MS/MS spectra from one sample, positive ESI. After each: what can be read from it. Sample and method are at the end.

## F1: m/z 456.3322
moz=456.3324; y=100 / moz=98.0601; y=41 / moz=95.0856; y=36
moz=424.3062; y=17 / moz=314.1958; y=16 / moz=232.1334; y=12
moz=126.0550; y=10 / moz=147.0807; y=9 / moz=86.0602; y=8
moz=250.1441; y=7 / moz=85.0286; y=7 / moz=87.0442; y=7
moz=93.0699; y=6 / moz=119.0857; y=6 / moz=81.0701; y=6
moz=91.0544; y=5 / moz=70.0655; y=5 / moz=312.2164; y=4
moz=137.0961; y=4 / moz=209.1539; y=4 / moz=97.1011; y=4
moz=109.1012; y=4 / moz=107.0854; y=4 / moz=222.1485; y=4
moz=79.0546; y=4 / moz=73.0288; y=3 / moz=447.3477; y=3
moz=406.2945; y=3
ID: Ion formula probably C25H46NO6+. Eluted at 9.6 min.
Peak formulas, by exact mass: 456.3324 = precursor | 424.3062 = C24H42NO5+ (loss of CH4O) | 406.2945 = C24H40NO4+ (loss of CH6O2) | 314.1958 = C16H28NO5+ | 312.2164 = C17H30NO4+ | 250.1441 = C14H20NO3+ | 232.1334 = C14H18NO2+ | 222.1485 = C13H20NO2+ | 209.1539 = C13H21O2+ | 147.0807 = C10H11O+ | 137.0961 = C9H13O+ | 126.0550 = C6H8NO2+ | 119.0857 = C9H11+ | 109.1012 = C8H13+ | 107.0854 = C8H11+ | 98.0601 = C5H8NO+ | 97.1011 = C7H13+ | 95.0856 = C7H11+ | 93.0699 = C7H9+ | 91.0544 = C7H7+ | 87.0442 = C4H7O2+ | 86.0602 = C4H8NO+ | 85.0286 = C4H5O2+ | 81.0701 = C6H9+ | 79.0546 = C6H7+ | 73.0288 = C3H5O2+ | 70.0655 = C4H8N+

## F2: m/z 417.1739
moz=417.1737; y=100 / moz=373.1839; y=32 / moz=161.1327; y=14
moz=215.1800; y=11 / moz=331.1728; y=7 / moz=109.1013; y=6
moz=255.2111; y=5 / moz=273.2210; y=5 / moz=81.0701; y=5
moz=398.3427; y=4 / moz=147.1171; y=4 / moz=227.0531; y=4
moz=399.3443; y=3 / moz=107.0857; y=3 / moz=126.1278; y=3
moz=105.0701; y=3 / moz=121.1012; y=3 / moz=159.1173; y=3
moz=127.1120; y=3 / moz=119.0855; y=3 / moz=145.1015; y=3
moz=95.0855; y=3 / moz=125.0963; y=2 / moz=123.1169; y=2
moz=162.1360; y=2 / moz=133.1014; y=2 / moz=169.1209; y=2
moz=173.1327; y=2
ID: Ion formula probably C17H30NaO10+. Eluted at 9.6 min.
Peak formulas, by exact mass: 417.1737 = precursor | 373.1839 = C16H30NaO8+ (loss of CO2) | 331.1728 = C14H28NaO7+ (loss of C3H2O3) | 227.0531 = C8H12NaO6+ | 173.1327 = C13H17+ | 169.1209 = C8H18NaO2+ | 161.1327 = C12H17+ | 159.1173 = C12H15+ | 147.1171 = C11H15+ | 145.1015 = C11H13+ | 133.1014 = C10H13+ | 127.1120 = C8H15O+ | 125.0963 = C8H13O+ | 123.1169 = C9H15+ | 121.1012 = C9H13+ | 119.0855 = C9H11+ | 109.1013 = C8H13+ | 107.0857 = C8H11+ | 105.0701 = C8H9+ | 95.0855 = C7H11+ | 81.0701 = C6H9+

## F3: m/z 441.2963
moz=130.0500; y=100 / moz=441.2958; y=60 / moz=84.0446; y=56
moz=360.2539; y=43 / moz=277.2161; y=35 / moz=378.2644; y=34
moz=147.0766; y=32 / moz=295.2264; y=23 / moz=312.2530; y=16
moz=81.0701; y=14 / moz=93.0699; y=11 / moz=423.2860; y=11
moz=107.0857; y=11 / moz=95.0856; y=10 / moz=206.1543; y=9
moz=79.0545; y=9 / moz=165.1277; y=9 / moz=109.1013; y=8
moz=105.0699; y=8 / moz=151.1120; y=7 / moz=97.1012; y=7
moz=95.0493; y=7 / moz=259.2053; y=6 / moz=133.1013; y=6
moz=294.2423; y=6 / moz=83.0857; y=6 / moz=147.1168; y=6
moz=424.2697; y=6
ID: Ion C23H41N2O6+, likely [M+H]+ of C23H40N2O6; structure open. Class: Carboxylic acids and derivatives. Eluted at 9.6 min.
Peak formulas, by exact mass: 441.2958 = precursor | 424.2697 = C23H38NO6+ (loss of NH3) | 423.2860 = C23H39N2O5+ (loss of H2O) | 378.2644 = C22H36NO4+ (loss of CH5NO2) | 360.2539 = C22H34NO3+ (loss of CH7NO3) | 312.2530 = C18H34NO3+ | 295.2264 = C18H31O3+ | 294.2423 = C18H32NO2+ | 277.2161 = C18H29O2+ | 259.2053 = C18H27O+ | 206.1543 = C13H20NO+ | 165.1277 = C11H17O+ | 151.1120 = C10H15O+ | 147.1168 = C11H15+ | 147.0766 = C5H11N2O3+ | 133.1013 = C10H13+ | 130.0500 = C5H8NO3+ | 109.1013 = C8H13+ | 107.0857 = C8H11+ | 105.0699 = C8H9+ | 97.1012 = C7H13+ | 95.0856 = C7H11+ | 95.0493 = C6H7O+ | 93.0699 = C7H9+ | 84.0446 = C4H6NO+ | 83.0857 = C6H11+ | 81.0701 = C6H9+ | 79.0545 = C6H7+

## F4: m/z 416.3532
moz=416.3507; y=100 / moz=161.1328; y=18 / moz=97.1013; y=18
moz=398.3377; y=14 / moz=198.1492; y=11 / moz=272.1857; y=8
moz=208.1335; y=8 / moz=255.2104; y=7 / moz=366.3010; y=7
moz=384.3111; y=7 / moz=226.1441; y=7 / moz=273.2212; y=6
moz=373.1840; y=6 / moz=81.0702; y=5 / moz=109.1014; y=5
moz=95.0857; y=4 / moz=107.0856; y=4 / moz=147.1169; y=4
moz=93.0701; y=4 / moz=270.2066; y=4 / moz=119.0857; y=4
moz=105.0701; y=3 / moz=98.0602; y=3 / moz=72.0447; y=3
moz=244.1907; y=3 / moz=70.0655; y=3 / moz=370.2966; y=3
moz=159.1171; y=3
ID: Small ions: 161.1328 C12H17+, 159.1171 C12H15+, 147.1169 C11H15+, 119.0857 C9H11+, 109.1014 C8H13+, 107.0856 C8H11+, 105.0701 C8H9+, 98.0602 C5H8NO+, 97.1013 C7H13+, 95.0857 C7H11+, 93.0701 C7H9+, 81.0702 C6H9+, 72.0447 C3H6NO+, 70.0655 C4H8N+. Commonly read as 70.0655 (proline immonium), though other structures fit. Formula: undetermined. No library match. Eluted at 9.6 min.

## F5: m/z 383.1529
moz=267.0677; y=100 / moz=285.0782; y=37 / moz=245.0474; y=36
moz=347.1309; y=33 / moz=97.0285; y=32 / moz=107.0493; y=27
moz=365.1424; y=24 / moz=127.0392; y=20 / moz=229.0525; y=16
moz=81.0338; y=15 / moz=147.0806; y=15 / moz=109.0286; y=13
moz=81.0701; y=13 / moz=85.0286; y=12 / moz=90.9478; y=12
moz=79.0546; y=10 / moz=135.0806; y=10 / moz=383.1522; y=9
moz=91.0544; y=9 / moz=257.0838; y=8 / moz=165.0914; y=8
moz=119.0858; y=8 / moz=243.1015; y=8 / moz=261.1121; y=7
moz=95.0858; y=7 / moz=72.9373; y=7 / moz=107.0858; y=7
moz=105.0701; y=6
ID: Reads as iron adduct ion (FeC18H31O5+). This scan alone may not settle the call. Eluted at 9.7 min.

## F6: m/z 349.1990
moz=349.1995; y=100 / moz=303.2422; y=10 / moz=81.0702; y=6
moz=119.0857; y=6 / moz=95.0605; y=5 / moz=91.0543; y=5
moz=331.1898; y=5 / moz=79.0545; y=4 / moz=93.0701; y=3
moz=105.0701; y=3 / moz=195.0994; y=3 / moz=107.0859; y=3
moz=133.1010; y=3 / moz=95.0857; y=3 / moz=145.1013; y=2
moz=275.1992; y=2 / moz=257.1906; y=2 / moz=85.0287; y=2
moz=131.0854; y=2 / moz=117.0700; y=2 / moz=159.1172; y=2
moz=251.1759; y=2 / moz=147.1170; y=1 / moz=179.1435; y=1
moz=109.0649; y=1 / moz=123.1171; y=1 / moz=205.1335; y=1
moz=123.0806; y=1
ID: Ion C18H30NaO5+, likely [M+Na]+ of C18H30O5; structure open. Eluted at 9.8 min.
Peak formulas, by exact mass: 349.1995 = precursor | 331.1898 = C18H28NaO4+ (loss of H2O) | 275.1992 = C16H28NaO2+ (loss of C2H2O3) | 257.1906 = C18H25O+ (loss of H5NaO4) | 195.0994 = C9H16NaO3+ | 179.1435 = C12H19O+ | 159.1172 = C12H15+ | 147.1170 = C11H15+ | 145.1013 = C11H13+ | 133.1010 = C10H13+ | 131.0854 = C10H11+ | 123.1171 = C9H15+ | 123.0806 = C8H11O+ | 119.0857 = C9H11+ | 117.0700 = C9H9+ | 109.0649 = C7H9O+ | 107.0859 = C8H11+ | 105.0701 = C8H9+ | 95.0857 = C7H11+ | 93.0701 = C7H9+ | 91.0543 = C7H7+ | 85.0287 = C4H5O2+ | 81.0702 = C6H9+ | 79.0545 = C6H7+

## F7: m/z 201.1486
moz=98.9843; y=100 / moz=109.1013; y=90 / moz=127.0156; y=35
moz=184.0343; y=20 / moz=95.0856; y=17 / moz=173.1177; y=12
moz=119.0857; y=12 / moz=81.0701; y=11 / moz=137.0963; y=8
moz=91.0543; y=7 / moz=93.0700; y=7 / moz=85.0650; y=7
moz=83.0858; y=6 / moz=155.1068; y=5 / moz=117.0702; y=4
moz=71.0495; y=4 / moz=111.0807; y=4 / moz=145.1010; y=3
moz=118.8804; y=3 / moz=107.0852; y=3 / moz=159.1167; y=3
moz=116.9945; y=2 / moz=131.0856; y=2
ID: Composition C11H21O3+; not identified further. This scan alone may not settle the call. Some main peaks are unassigned, so the spectrum may be mixed. Eluted at 9.8 min.

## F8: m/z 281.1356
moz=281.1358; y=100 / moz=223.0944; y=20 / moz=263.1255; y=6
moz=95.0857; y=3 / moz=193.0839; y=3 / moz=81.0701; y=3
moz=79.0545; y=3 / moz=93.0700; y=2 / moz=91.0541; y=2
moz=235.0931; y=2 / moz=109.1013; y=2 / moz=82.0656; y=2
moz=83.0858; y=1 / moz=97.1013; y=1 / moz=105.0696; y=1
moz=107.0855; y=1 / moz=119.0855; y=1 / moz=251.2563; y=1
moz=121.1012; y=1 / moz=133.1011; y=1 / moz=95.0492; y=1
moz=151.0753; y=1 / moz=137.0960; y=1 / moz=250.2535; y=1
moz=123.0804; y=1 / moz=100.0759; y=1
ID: Ion formula probably C13H22NaO5+. Eluted at 9.9 min.
Peak formulas, by exact mass: 281.1358 = precursor | 263.1255 = C13H20NaO4+ (loss of H2O) | 223.0944 = C10H16NaO4+ (loss of C3H6O) | 193.0839 = C9H14NaO3+ (loss of C4H8O2) | 133.1011 = C10H13+ | 121.1012 = C9H13+ | 119.0855 = C9H11+ | 109.1013 = C8H13+ | 107.0855 = C8H11+ | 105.0696 = C8H9+ | 97.1013 = C7H13+ | 95.0857 = C7H11+ | 93.0700 = C7H9+ | 91.0541 = C7H7+ | 83.0858 = C6H11+ | 81.0701 = C6H9+ | 79.0545 = C6H7+

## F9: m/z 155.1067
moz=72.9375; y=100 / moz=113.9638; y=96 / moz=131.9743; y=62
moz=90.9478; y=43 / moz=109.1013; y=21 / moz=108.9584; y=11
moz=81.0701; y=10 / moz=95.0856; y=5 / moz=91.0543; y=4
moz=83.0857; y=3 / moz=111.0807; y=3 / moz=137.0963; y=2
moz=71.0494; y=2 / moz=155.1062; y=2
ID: Ion C9H15O2+, likely [M+H]+ of C9H14O2; structure open. Some main peaks are unassigned, so the spectrum may be mixed. Eluted at 9.9 min.

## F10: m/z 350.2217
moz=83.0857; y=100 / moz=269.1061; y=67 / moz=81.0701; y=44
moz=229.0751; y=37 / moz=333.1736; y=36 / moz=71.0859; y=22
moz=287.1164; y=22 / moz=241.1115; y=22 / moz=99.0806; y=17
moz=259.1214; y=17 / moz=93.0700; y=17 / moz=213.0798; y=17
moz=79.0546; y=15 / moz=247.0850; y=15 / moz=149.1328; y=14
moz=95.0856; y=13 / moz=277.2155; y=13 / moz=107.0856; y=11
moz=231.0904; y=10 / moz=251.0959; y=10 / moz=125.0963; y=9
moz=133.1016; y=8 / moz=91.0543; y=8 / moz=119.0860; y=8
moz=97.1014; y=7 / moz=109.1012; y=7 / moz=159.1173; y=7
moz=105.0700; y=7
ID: Small ions: 159.1173 C12H15+, 149.1328 C11H17+, 133.1016 C10H13+, 125.0963 C8H13O+, 119.0860 C9H11+, 109.1012 C8H13+, 107.0856 C8H11+, 105.0700 C8H9+, 99.0806 C6H11O+, 97.1014 C7H13+, 95.0856 C7H11+, 93.0700 C7H9+, 91.0543 C7H7+, 83.0857 C6H11+, 81.0701 C6H9+, 79.0546 C6H7+, 71.0859 C5H11+. Formula: undetermined. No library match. Eluted at 9.9 min.

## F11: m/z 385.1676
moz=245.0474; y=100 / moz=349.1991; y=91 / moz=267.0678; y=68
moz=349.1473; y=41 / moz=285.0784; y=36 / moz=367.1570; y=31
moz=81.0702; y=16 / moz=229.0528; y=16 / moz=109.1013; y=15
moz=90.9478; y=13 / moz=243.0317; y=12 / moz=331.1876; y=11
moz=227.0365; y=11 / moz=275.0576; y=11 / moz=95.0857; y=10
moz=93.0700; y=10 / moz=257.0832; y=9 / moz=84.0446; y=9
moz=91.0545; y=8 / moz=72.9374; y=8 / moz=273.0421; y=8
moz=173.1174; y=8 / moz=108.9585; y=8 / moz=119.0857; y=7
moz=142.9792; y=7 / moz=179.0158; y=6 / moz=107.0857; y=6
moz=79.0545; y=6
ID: Reads as iron adduct ion (FeC18H33O5+). Eluted at 10.0 min.

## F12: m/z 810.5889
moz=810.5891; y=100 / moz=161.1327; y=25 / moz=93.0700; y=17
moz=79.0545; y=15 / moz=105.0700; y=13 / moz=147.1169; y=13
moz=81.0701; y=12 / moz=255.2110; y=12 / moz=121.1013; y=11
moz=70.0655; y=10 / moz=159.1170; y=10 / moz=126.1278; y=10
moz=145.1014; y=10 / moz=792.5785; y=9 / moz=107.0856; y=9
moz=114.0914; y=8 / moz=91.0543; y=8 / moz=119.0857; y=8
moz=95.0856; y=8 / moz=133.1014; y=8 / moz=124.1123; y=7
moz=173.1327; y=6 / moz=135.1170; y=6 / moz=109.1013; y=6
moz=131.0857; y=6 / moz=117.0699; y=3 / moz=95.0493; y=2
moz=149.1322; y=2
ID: Losses from the precursor: H2O to 792.5785. Small ions: 173.1327 C13H17+, 161.1327 C12H17+, 159.1170 C12H15+, 149.1322 C11H17+, 147.1169 C11H15+, 145.1014 C11H13+, 135.1170 C10H15+, 133.1014 C10H13+, 131.0857 C10H11+, 126.1278 C8H16N+, 124.1123 C8H14N+, 121.1013 C9H13+, 119.0857 C9H11+, 117.0699 C9H9+, 114.0914 C6H12NO+, 109.1013 C8H13+, 107.0856 C8H11+, 105.0700 C8H9+, 95.0856 C7H11+, 95.0493 C6H7O+, 93.0700 C7H9+, 91.0543 C7H7+, 81.0701 C6H9+, 79.0545 C6H7+, 70.0655 C4H8N+. Commonly read as 91.0543 (benzyl or tropylium), 70.0655 (proline immonium), though other structures fit. Formula: undetermined. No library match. Eluted at 10.0 min.

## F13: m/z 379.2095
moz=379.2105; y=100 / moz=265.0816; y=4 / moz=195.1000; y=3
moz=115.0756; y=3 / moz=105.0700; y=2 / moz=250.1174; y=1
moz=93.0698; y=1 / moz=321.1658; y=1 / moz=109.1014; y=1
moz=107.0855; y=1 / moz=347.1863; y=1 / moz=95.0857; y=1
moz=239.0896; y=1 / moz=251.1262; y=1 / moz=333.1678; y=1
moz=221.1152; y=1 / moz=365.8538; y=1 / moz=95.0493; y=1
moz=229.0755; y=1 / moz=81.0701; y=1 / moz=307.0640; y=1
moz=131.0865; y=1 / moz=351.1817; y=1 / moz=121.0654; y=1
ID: Ion C19H32NaO6+, likely [M+Na]+ of C19H32O6; structure open. This scan alone may not settle the call. Eluted at 10.0 min.
Peak formulas, by exact mass: 379.2105 = precursor | 333.1678 = C17H26NaO5+ (loss of C2H6O) | 251.1262 = C12H20NaO4+ | 239.0896 = C10H16NaO5+ | 221.1152 = C11H18NaO3+ | 195.1000 = C9H16NaO3+ | 131.0865 = C10H11+ | 121.0654 = C8H9O+ | 115.0756 = C6H11O2+ | 109.1014 = C8H13+ | 107.0855 = C8H11+ | 105.0700 = C8H9+ | 95.0857 = C7H11+ | 95.0493 = C6H7O+ | 93.0698 = C7H9+ | 81.0701 = C6H9+

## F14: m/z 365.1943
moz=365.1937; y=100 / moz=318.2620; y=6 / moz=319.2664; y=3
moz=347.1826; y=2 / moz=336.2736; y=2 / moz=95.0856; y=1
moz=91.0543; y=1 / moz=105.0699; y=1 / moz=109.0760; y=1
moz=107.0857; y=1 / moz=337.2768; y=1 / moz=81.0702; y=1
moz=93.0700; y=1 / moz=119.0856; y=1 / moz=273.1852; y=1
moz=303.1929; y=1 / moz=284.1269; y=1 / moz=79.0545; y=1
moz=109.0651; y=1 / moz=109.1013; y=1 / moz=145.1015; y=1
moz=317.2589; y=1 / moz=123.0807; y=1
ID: Ion formula probably C18H30NaO6+. This spectrum alone may not be enough to confirm it. Eluted at 10.0 min.
Peak formulas, by exact mass: 365.1937 = precursor | 347.1826 = C18H28NaO5+ (loss of H2O) | 303.1929 = C17H28NaO3+ (loss of CH2O3) | 273.1852 = C18H25O2+ (loss of H5NaO4) | 145.1015 = C11H13+ | 123.0807 = C8H11O+ | 119.0856 = C9H11+ | 109.1013 = C8H13+ | 109.0651 = C7H9O+ | 107.0857 = C8H11+ | 105.0699 = C8H9+ | 95.0856 = C7H11+ | 93.0700 = C7H9+ | 91.0543 = C7H7+ | 81.0702 = C6H9+ | 79.0545 = C6H7+

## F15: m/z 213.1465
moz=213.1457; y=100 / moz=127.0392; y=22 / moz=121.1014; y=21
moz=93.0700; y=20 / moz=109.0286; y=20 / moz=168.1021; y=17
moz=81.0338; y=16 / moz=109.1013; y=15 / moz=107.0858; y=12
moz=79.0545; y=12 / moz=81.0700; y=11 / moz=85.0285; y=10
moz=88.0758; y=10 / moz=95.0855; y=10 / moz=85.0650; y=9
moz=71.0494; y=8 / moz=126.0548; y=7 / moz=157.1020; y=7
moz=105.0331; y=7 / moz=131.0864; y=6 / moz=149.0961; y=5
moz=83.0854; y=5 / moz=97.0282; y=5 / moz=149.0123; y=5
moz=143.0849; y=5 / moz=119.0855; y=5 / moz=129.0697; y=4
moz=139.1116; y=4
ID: Small ions: 83.0854 C6H11+. Formula: undetermined. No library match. Eluted at 10.1 min.

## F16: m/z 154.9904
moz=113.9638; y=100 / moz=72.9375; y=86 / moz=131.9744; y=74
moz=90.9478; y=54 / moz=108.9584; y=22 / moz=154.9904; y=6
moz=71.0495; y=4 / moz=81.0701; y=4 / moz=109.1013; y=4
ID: Likely inorganic or metal-containing ion. Eluted at 10.1 min.

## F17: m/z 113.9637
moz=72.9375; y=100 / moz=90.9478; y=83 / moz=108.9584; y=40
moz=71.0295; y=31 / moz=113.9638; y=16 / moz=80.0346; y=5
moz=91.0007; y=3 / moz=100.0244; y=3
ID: Reads as iron adduct ion (FeC2H4NO+). Eluted at 10.2 min.

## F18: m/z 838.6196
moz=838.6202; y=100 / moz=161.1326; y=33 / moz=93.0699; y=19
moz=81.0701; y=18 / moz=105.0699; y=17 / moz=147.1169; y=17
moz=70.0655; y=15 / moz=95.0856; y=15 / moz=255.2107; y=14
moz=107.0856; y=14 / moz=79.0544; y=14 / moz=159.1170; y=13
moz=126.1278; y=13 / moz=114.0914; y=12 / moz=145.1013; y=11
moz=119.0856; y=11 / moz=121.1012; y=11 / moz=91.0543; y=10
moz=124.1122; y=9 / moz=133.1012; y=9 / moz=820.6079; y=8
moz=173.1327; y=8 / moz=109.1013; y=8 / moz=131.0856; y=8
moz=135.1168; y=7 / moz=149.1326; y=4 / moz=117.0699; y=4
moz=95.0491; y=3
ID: Losses from the precursor: H2O to 820.6079. Small ions: 173.1327 C13H17+, 161.1326 C12H17+, 159.1170 C12H15+, 149.1326 C11H17+, 147.1169 C11H15+, 145.1013 C11H13+, 135.1168 C10H15+, 133.1012 C10H13+, 131.0856 C10H11+, 126.1278 C8H16N+, 124.1122 C8H14N+, 121.1012 C9H13+, 119.0856 C9H11+, 117.0699 C9H9+, 114.0914 C6H12NO+, 109.1013 C8H13+, 107.0856 C8H11+, 105.0699 C8H9+, 95.0856 C7H11+, 95.0491 C6H7O+, 93.0699 C7H9+, 91.0543 C7H7+, 81.0701 C6H9+, 79.0544 C6H7+, 70.0655 C4H8N+. Commonly read as 91.0543 (benzyl or tropylium), 70.0655 (proline immonium), though other structures fit. Formula: undetermined. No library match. Eluted at 10.2 min.

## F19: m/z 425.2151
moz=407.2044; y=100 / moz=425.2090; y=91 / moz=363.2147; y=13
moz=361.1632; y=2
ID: Losses from the precursor: H2O to 407.2044. Ranked ion formulas (unconfirmed): C20H34NaO8+ 0.90. If right, neutral C20H34O8, [M+Na]+. Under C20H34NaO8+: assigned ions: 407.2044 C20H32NaO7+, 363.2147 C19H32NaO5+. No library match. Eluted at 10.2 min.

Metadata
Sample origin: Solanum lycopersicum
MS platform: Q Exactive
Sample: material: Seedling; time: 1 days post planting; extract: methanol-water (1:1); method: Scherzo column, positive ESI, Q Exactive
Data set: Tomato Endophyte Positive Mode
Keywords: Tomato, Endophyte
